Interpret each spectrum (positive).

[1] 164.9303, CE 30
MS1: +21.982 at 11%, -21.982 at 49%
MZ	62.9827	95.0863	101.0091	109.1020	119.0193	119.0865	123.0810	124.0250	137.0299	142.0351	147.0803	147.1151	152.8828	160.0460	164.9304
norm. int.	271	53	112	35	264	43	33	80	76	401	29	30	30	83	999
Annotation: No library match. No formula scored well. RT 43 s.

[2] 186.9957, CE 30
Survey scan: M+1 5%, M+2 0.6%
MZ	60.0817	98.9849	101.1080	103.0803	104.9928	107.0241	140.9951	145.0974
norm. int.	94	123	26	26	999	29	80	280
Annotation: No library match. No formula scored well. RT 42 s.

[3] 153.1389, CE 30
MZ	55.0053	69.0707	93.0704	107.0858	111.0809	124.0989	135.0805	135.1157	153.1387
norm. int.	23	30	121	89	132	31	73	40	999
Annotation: Tentative composition C9H17N2+. The spectrum may be mixed. RT 40 s.

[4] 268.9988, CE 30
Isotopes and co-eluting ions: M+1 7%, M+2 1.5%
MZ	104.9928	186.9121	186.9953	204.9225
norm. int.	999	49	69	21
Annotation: Probably not a sample metabolite as such: salt cluster ion, C6H9O6Na4+. A better scan would help confirm this. Estimated probability 0.95. RT 40 s.

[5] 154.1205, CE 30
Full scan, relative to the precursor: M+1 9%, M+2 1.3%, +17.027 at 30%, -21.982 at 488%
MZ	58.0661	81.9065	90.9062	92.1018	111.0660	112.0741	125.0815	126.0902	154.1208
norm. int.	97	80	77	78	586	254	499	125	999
label	C3H8N+ loss of C4H9NaO	-	-	-	-	C4H11NNaO+ loss of C3H6	-	C5H13NNaO+ loss of C2H4	C7H17NNaO+ (precursor)
Annotation: Tentative composition C7H17NNaO+. Estimated probability 0.73. RT 41 s.
Candidates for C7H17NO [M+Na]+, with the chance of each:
- N,N-diethylpropan-2-amine oxide, CC[N+]([O-])(CC)C(C)C 0.26
- N,N-diethylpropan-1-amine oxide, CCC[N+]([O-])(CC)CC (in silico) 0.07
- none of these 0.67

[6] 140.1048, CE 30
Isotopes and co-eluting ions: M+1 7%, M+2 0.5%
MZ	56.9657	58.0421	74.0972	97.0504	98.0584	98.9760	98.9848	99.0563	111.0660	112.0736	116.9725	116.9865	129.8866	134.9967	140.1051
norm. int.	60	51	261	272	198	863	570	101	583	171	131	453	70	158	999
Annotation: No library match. No formula scored well. Mass differences fit C2H4 to 112.0736, C3H6 to 98.0584. Fragments with one fitting formula: 74.0972 C4H12N+. RT 41 s.

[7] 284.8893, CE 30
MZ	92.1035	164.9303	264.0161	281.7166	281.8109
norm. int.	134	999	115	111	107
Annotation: Likely inorganic or metal-containing ion. Estimated probability 0.65. The spectrum may be mixed. RT 43 s.

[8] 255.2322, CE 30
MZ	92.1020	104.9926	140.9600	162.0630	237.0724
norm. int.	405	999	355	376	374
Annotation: Tentative composition C16H31O2+. Some main peaks are unassigned, so the spectrum may be mixed. The spectrum may be mixed. RT 43 s.

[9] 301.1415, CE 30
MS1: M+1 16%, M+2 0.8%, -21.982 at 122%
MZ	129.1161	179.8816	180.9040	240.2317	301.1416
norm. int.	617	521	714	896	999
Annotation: Ion formula C16H22NaO4+; adduct and structure open. This ion alone may not settle the call. Some main peaks are unassigned, so the spectrum may be mixed. RT 42 s.

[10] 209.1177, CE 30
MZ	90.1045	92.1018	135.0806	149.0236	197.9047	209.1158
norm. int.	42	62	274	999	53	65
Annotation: Tentative composition C12H17O3+. May be an in-source fragment. Some main peaks are unassigned, so the spectrum may be mixed. The spectrum may be mixed. RT 44 s.

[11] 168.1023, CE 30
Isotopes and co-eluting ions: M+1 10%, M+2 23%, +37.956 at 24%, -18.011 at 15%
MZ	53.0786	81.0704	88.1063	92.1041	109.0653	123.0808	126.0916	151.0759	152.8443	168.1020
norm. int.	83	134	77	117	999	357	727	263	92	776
label	-	C6H9+ loss of C3H5NO2	-	-	C7H9O+ loss of C2H5NO	C8H11O+ loss of CH3NO	C7H12NO+ loss of C2H2O	C9H11O2+ loss of NH3	-	C9H14NO2+ (precursor)
Annotation: Ion C9H14NO2+, likely [M+H]+ of C9H13NO2; structure open. Estimated probability 0.75. RT 44 s.
Candidates, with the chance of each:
- Azaspirodecanedione, O=C1CC2(CCCC2)CC(=O)N1 as [M+H]+ 0.48
- p-Tolyl acetate, CC(=O)Oc1ccc(C)cc1 as [M+NH4]+ 0.12
- o-Tolyl acetate, CC(=O)Oc1ccccc1C as [M+NH4]+ 0.04
- none of these 0.36

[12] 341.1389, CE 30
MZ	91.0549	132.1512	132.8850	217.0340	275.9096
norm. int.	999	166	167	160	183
label	C7H7+	-	-	-	-
Annotation: Tentative composition C20H21O5+. Estimated probability 0.85. The spectrum may be mixed. RT 39 s.

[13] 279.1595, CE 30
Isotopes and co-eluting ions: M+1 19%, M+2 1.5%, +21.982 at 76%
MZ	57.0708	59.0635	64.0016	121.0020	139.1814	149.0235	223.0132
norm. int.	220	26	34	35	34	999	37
label	C4H9+	-	-	-	-	C8H5O3+ loss of C8H18O	-
Annotation: [M+H]+ of C16H22O4; a weak lead is Dibutyl phthalate, CCCCOC(=O)c1ccccc1C(=O)OCCCC or something close to it. Class: Benzene and substituted derivatives. Estimated probability 0.53. RT 43 s.
Candidates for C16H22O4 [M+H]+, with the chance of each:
- Dibutyl phthalate, CCCCOC(=O)c1ccccc1C(=O)OCCCC 0.53
- Diisobutyl phthalate, CC(C)COC(=O)c1ccccc1C(=O)OCC(C)C 0.15
- MEHP, CCCCC(CC)COC(=O)c1ccccc1C(=O)O 0.06
- none of these 0.26

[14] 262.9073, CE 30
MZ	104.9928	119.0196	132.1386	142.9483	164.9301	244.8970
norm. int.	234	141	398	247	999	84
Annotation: Likely inorganic or metal-containing ion. Estimated probability 0.80. The spectrum may be mixed. RT 44 s.

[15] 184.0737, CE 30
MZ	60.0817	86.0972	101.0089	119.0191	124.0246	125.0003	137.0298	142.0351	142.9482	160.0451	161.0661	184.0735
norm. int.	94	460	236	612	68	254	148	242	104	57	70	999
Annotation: Ion formula C5H15NO4P+; adduct and structure open. The spectrum may be mixed. RT 41 s.

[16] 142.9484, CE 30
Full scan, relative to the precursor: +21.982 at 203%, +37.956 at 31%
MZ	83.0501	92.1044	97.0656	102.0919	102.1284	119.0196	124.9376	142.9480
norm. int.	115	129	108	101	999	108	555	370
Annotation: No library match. No formula scored well. Mass differences fit H2O to 124.9376. RT 43 s.

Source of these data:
Source: Homo sapiens
Mass spectrometer: Thermo Q Exactive Orbitrap
Sample metadata: material: melanoma cells; extract: methanol; strain: A375; method: positive ion mode, C18 reversed phase; chromatography: Reversed phase; Phenomenex Kinetex C18 (30 x 2.1mm,1.7 um)
Title: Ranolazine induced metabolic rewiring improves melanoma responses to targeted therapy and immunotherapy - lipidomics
